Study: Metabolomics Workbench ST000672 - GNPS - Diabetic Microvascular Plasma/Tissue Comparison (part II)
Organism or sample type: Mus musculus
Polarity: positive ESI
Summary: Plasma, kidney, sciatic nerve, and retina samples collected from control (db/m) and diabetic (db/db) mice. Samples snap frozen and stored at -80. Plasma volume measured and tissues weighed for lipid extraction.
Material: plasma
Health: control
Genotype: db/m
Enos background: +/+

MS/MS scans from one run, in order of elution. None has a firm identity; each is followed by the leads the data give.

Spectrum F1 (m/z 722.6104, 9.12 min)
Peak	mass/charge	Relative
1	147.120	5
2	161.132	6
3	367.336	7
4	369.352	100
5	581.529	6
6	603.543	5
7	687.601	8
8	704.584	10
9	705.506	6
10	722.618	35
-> Best ion formula, uncertain: C47H80NO4+.
Assigned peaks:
  722.618: precursor
  581.529: C40H69O2+ (loss of C7H11NO2)
  369.352: C27H45+
  367.336: C27H43+

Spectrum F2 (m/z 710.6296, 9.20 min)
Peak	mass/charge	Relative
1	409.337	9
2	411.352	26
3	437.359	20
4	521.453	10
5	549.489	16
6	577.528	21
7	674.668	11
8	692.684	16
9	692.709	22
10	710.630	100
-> The ion is C43H84NO6+.

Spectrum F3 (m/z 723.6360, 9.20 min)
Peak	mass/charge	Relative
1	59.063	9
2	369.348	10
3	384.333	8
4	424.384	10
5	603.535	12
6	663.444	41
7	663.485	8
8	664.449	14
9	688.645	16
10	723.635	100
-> Not annotated.

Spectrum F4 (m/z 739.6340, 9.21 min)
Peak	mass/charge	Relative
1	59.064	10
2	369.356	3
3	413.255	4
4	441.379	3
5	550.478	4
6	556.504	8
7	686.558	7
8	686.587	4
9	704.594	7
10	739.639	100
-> Best ion formula, uncertain: C47H83N2O4+. Another ion of the same compound would help confirm this.

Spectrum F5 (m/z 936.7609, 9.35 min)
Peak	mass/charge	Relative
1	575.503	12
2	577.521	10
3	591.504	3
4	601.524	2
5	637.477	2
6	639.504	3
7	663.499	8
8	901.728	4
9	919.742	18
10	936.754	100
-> Precursor loses NH3 to 919.742, H2O + NH3 to 901.728.

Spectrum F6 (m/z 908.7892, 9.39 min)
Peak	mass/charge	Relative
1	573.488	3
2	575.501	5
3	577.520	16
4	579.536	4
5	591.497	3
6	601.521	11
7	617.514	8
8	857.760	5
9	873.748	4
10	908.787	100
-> Likely formula C55H102O8 ([M+NH4]+, ion C55H106NO8+).

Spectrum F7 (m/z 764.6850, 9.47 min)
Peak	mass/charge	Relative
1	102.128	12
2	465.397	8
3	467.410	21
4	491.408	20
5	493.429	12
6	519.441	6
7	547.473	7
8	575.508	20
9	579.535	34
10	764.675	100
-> Small ions: 102.128 C6H16N+.

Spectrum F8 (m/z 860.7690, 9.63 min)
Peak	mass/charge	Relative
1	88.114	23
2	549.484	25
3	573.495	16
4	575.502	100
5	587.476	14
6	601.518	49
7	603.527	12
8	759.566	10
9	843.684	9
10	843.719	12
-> The ion is C54H102NO6+. A better scan would help confirm this.
Assigned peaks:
  603.527: C38H69NO4+•
  601.518: C39H69O4+
  575.502: C37H67O4+

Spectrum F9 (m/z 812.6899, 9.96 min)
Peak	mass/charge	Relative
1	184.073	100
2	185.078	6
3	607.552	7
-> Likely the lipid PE O-43:1 (C48H96NO7P, [M+H-H2O]+).
Assigned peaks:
  184.073: C5H15NO4P+

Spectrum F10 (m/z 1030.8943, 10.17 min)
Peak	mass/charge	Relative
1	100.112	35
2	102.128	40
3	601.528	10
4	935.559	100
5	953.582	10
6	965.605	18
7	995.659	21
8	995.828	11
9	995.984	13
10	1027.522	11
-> Small ions: 102.128 C6H16N+, 100.112 C6H14N+.

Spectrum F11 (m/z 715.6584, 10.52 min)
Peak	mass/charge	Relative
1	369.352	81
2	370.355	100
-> Formula candidates: C42H87N2O6+ 0.21.

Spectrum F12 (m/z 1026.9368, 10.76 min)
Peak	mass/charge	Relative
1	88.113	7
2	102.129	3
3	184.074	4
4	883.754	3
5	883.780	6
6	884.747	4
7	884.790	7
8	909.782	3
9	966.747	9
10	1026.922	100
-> Small ions: 102.129 C6H16N+, 88.113 C5H14N+.

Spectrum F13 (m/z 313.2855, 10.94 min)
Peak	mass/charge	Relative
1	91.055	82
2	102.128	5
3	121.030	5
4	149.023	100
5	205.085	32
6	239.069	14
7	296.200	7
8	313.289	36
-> Small ions: 102.128 C6H16N+, 91.055 C7H7+.

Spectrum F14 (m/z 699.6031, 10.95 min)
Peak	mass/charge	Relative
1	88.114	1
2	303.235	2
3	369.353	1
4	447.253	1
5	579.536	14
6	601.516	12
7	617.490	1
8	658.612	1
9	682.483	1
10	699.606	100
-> Reads as inorganic or metal-containing ion.

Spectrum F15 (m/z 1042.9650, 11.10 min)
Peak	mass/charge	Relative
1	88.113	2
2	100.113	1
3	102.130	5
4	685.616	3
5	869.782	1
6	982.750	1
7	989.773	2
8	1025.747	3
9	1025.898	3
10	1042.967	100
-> Small ions: 100.113 C6H14N+, 88.113 C5H14N+.

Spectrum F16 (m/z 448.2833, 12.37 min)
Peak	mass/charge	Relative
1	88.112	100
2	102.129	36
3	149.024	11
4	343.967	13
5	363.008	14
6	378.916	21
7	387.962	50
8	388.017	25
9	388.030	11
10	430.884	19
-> Small ions: 102.129 C6H16N+, 88.112 C5H14N+.

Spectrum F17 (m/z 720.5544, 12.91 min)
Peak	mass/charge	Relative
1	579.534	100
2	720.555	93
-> Best ion formula, uncertain: C39H79NO8P+.
Assigned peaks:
  720.555: precursor
  579.534: C37H71O4+ (loss of C2H8NO4P)

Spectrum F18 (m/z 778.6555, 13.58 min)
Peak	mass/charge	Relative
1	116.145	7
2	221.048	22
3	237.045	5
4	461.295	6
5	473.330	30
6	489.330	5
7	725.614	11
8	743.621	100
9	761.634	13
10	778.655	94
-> Precursor loses NH3 to 761.634, H2O + NH3 to 743.621.

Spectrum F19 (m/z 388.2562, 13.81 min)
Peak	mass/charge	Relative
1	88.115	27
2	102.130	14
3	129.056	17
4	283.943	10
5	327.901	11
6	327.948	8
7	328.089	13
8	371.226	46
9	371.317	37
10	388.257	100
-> Best ion formula, uncertain: C16H38NO9+.

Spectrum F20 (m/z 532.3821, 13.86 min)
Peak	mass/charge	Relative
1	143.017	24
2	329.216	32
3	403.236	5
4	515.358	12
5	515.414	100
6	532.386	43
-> Best ion formula, uncertain: C28H54NO8+. Much of the strong signal is not assigned to this ion.

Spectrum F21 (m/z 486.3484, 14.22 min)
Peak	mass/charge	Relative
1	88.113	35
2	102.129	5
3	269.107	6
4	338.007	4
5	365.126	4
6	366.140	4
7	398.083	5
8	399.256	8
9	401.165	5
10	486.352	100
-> Small ions: 102.129 C6H16N+, 88.113 C5H14N+.

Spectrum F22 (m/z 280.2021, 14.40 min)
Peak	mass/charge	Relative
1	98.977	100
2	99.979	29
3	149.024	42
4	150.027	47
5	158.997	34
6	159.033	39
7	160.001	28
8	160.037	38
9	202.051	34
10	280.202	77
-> No annotation.

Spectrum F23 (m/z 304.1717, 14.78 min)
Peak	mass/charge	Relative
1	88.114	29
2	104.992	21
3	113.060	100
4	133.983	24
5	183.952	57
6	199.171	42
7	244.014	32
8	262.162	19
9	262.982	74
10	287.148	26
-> Precursor loses C2H2O to 262.162.

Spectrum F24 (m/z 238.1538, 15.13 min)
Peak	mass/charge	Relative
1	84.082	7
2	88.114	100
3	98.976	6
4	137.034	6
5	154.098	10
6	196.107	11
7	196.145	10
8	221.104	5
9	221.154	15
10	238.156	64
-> Precursor loses C3H6 to 196.107. Small ions: 154.098 C7H12N3O+.

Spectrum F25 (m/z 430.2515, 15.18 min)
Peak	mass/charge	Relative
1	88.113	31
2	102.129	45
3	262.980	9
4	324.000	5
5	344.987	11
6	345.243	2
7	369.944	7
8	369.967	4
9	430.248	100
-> Small ions: 102.129 C6H16N+, 88.113 C5H14N+.

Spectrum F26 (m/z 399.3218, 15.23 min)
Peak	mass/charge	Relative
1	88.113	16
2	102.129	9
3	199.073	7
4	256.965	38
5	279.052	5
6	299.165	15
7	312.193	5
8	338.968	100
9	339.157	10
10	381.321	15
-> Small ions: 102.129 C6H16N+, 88.113 C5H14N+.

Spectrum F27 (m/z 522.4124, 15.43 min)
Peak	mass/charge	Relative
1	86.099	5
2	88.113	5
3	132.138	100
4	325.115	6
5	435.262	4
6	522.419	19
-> Formula candidates: C31H56NO5+ 0.31. Small ions: 132.138 C7H18NO+.

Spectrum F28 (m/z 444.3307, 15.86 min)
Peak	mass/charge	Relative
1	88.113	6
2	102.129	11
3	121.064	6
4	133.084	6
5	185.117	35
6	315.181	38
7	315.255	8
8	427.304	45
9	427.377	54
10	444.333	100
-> Precursor loses NH3 to 427.304. Small ions: 102.129 C6H16N+, 88.113 C5H14N+.

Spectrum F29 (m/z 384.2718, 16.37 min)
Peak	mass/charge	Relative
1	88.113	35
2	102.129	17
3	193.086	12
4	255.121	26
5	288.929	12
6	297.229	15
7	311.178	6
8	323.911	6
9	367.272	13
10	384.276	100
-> Small ions: 102.129 C6H16N+, 88.113 C5H14N+.

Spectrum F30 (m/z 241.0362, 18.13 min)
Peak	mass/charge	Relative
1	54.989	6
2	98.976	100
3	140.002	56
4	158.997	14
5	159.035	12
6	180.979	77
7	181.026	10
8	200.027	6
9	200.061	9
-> Reads as metal adduct ion.

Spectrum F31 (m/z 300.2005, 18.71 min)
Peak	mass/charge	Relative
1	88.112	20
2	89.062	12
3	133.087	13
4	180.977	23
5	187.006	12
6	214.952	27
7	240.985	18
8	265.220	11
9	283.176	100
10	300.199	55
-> Precursor loses NH3 to 283.176. Small ions: 88.112 C5H14N+.
